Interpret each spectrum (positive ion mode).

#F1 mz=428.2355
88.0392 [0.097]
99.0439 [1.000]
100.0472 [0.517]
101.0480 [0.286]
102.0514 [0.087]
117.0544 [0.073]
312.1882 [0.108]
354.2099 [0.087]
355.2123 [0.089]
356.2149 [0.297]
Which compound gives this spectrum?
Low-mass fragments fit 117.0544 C5H9O3+, 99.0439 C5H7O2+, 88.0392 C3H6NO2+. No confident formula. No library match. RT = 209 s

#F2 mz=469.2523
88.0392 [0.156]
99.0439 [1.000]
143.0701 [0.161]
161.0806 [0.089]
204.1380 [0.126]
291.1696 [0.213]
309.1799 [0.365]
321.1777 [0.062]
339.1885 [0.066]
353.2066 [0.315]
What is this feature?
Tentative composition C23H37N2O8+. Estimated probability 0.51. RT = 210 s.
Fragment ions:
88.0392: C3H6NO2+
99.0439: C5H7O2+
143.0701: C7H11O3+
161.0806: C7H13O4+
204.1380: C13H18NO+
291.1696: C16H23N2O3+
309.1799: C16H25N2O4+
353.2066: C18H29N2O5+

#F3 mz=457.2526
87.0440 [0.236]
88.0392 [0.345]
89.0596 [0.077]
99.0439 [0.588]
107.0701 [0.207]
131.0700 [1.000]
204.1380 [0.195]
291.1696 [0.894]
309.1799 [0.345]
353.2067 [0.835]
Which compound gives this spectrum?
Tentative composition C22H37N2O8+. Estimated probability 0.51. RT = 211 s.
Fragment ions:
87.0440: C4H7O2+
88.0392: C3H6NO2+
89.0596: C4H9O2+
99.0439: C5H7O2+
107.0701: C4H11O3+
131.0700: C6H11O3+
204.1380: C13H18NO+
291.1696: C16H23N2O3+
309.1799: C16H25N2O4+
353.2067: C18H29N2O5+

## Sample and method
Organism: Homo sapiens
MS platform: Q Exactive
Study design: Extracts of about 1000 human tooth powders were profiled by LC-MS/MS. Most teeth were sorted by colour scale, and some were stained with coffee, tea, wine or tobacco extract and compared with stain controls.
Material: tooth powder
Extract: methanol-water (1:1)
Clinical group: no disease reported
Method: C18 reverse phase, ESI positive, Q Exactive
Dataset: phase2 1000 teeth
